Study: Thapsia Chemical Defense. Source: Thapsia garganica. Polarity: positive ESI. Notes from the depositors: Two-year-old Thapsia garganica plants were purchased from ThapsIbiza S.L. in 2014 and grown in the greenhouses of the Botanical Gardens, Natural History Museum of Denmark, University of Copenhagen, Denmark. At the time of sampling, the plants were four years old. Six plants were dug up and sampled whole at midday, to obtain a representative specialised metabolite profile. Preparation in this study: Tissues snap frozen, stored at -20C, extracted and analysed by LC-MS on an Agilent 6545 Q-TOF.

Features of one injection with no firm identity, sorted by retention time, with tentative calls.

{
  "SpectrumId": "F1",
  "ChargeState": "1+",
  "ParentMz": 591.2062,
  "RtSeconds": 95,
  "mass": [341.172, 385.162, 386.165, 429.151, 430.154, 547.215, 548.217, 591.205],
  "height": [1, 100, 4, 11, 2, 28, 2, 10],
  "ann": ["", "C20H26NaO6+", "", "C21H26NaO8+", "", "C26H36NaO11+ (CO2 lost)", "", "C27H36NaO13+ (precursor)"]
}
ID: C27H36NaO13+; most likely C27H36O13 as [M+Na]+. No structure assigned. Another ion of the same compound would help confirm this. (p = 0.72)

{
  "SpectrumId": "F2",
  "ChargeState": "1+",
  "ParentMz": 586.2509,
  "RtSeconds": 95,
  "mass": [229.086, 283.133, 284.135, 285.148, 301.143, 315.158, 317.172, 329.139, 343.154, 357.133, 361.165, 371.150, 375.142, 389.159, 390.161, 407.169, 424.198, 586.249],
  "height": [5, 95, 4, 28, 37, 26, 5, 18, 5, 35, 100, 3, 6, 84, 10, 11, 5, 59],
  "ann": ["C14H13O3+", "C18H19O3+", "", "C18H21O3+", "C18H21O4+", "C19H23O4+", "", "C19H21O5+", "C20H23O5+", "", "C20H25O6+", "", "C20H23O7+", "C21H25O7+", "", "C21H27O8+", "C21H30NO8+", "C27H40NO13+ (precursor)"]
}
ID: C27H40NO13+; most likely C27H36O13 as [M+NH4]+. No structure assigned. (p = 0.70)

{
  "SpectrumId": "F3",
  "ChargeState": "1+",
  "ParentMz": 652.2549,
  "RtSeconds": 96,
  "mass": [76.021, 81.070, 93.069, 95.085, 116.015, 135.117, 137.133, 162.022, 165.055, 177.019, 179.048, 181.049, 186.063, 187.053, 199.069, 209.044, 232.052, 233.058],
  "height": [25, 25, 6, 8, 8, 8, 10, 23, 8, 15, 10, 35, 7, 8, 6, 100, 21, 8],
  "ann": ["C2H6NS+", "C6H9+", "C7H9+", "C7H11+", "", "C10H15+", "C10H17+", "C5H8NO3S+", "", "C9H5O4+", "C5H11N2O3S+", "C9H9O4+", "", "", "", "C10H9O5+", "", ""]
}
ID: Tentative composition C30H42N3O11S+. Class: Carboxylic acids and derivatives. (p = 0.81)

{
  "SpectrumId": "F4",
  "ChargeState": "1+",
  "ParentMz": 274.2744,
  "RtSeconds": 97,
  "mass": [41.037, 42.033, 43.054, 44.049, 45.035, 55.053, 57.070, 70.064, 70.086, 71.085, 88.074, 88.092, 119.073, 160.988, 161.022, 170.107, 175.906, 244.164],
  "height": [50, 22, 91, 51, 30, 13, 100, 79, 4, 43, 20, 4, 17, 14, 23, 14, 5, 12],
  "ann": ["", "C2H4N+", "C3H7+", "C2H6N+", "", "C4H7+", "C4H9+", "C4H8N+", "", "C5H11+", "", "", "", "", "", "", "", ""]
}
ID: C16H36NO2+; most likely C16H35NO2 as [M+H]+. No structure assigned. (p = 0.82)

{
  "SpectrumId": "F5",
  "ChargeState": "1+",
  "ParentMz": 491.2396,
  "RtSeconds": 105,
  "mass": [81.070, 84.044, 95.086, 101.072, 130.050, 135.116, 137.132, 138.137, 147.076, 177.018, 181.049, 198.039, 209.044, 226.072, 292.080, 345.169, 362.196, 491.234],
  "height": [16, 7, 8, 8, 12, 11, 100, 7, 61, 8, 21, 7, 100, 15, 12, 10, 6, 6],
  "ann": ["C6H9+", "C4H6NO+", "", "C4H9N2O+", "C5H8NO3+", "C10H15+", "C10H17+", "", "C5H11N2O3+", "C9H5O4+", "C9H9O4+", "C8H8NO5+", "C10H9O5+", "", "C14H14NO6+", "C20H25O5+", "C20H28NO5+", "C25H35N2O8+ (precursor)"]
}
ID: Tentative composition C25H35N2O8+. This scan alone may not settle the call. (p = 0.87)

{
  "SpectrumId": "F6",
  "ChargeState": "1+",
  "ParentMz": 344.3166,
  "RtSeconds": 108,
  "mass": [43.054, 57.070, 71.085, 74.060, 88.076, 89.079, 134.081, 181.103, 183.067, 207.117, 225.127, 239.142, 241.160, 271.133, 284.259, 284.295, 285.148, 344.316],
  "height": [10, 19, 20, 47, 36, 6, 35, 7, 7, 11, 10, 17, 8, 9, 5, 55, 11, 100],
  "ann": ["C3H7+", "C4H9+", "C5H11+", "C3H8NO+", "C4H10NO+", "", "C5H12NO3+", "", "", "", "", "", "", "", "C17H34NO2+ (C3H8O lost)", "C18H38NO+ (C2H4O2 lost)", "", "C20H42NO3+ (precursor)"]
}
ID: Tentative composition C20H42NO3+. (p = 0.87).
Chance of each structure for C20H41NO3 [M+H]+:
- N-(2,2-diethoxyethyl)tetradecanamide, CCCCCCCCCCCCCC(=O)NCC(OCC)OCC 0.06
- methyl (2S)-2-(hexadecylamino)-3-hydroxypropanoate, CCCCCCCCCCCCCCCCNC(CO)C(=O)OC 0.04
- not listed 0.90

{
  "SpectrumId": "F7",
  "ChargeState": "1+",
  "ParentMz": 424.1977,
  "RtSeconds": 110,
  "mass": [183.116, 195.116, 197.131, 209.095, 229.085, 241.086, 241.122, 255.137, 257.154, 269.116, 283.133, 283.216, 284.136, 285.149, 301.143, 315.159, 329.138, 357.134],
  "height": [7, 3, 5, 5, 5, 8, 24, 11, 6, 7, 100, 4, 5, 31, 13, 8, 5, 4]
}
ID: Likely metal adduct ion. (p = 0.78)

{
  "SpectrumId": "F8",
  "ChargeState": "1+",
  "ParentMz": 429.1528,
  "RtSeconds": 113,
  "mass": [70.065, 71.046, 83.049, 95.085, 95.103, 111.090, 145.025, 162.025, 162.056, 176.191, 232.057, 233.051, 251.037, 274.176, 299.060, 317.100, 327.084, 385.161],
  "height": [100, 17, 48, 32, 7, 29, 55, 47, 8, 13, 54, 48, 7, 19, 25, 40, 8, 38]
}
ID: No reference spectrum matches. No formula scored well. Mass differences fit CO2 to 385.161. Small ions: 95.085 C7H11+, 83.049 C5H7O+, 70.065 C4H8N+. Often a marker: 70.065 (proline immonium); isomers are possible.

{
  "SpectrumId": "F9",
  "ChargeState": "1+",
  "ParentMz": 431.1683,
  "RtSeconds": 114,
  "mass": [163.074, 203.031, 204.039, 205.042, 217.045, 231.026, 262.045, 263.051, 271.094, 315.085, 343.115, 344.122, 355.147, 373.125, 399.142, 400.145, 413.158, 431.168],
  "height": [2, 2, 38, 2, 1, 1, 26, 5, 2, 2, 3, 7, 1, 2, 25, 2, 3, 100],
  "ann": ["C8H12NaO2+", "C9H8NaO4+", "C9H9NaO4+•", "", "", "", "C11H11NaO6+•", "", "C14H16NaO4+", "", "C17H20NaO6+ (C4H8O2 lost)", "C17H21NaO6+•", "", "C18H22NaO7+ (C3H6O lost)", "C20H24NaO7+ (CH4O lost)", "", "", "C21H28NaO8+ (precursor)"]
}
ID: C21H28NaO8+; most likely C21H28O8 as [M+Na]+. No structure assigned. (p = 0.81)

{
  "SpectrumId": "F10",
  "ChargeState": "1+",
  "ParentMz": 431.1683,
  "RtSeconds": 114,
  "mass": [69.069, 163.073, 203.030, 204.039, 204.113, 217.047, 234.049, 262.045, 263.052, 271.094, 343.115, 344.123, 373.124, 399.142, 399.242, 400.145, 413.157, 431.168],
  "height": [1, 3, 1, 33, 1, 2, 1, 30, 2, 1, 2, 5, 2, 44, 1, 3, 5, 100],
  "ann": ["", "C8H12NaO2+", "", "C9H9NaO4+•", "", "", "", "C11H11NaO6+•", "C11H12NaO6+", "", "C17H20NaO6+ (C4H8O2 lost)", "", "", "C20H24NaO7+ (CH4O lost)", "", "", "C21H26NaO7+ (H2O lost)", "C21H28NaO8+ (precursor)"]
}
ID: C21H28NaO8+; most likely C21H28O8 as [M+Na]+. No structure assigned. (p = 0.82)

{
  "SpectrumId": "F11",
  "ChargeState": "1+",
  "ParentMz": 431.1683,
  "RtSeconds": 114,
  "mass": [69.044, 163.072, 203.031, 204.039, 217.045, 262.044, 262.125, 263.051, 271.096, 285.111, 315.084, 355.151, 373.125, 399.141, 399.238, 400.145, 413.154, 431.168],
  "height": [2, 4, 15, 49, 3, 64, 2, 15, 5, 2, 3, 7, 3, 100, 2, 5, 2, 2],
  "ann": ["", "", "C9H8NaO4+", "C9H9NaO4+•", "", "C11H11NaO6+•", "", "C11H12NaO6+", "C16H15O4+", "", "", "C19H24NaO5+ (C2H4O3 lost)", "", "C20H24NaO7+ (CH4O lost)", "", "", "", "C21H28NaO8+ (precursor)"]
}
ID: C21H28NaO8+; most likely C21H28O8 as [M+Na]+. No structure assigned. (p = 0.82)

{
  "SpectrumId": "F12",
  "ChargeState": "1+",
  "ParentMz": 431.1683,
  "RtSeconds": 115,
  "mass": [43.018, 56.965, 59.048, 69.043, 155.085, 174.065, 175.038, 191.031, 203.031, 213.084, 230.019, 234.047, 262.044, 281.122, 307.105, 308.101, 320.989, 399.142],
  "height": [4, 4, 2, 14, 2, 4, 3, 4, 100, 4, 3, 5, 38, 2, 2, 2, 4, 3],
  "ann": ["C2H3O+", "", "", "", "", "", "", "", "C9H8NaO4+", "", "", "", "C11H11NaO6+•", "", "", "", "", ""]
}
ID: C21H28NaO8+; most likely C21H28O8 as [M+Na]+. No structure assigned. This scan alone may not settle the call. (p = 0.77)

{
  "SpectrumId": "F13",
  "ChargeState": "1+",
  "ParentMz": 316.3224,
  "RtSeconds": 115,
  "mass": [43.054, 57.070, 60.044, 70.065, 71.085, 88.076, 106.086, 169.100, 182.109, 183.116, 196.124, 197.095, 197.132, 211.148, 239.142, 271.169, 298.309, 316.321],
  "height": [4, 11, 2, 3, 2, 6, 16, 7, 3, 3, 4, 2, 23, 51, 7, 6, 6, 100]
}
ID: C19H42NO2+; most likely C19H41NO2 as [M+H]+. No structure assigned.

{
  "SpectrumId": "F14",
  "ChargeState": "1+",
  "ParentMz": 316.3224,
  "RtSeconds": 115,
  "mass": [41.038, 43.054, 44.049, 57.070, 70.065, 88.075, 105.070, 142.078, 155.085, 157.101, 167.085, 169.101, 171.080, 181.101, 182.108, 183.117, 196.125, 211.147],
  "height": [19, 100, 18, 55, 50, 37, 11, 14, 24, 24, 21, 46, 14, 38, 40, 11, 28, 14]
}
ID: Tentative composition C19H42NO2+. This scan alone may not settle the call.

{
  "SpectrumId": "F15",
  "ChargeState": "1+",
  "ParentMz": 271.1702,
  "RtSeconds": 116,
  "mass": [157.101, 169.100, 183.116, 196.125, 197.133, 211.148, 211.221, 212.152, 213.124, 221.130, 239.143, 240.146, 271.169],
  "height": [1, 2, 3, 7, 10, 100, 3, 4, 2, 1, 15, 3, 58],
  "ann": ["", "", "", "", "", "C16H19+ (C2H4O2 lost)", "", "", "", "", "C17H19O+ (CH4O lost)", "", "C18H23O2+ (precursor)"]
}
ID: Tentative composition C18H23O2+. (p = 0.66)
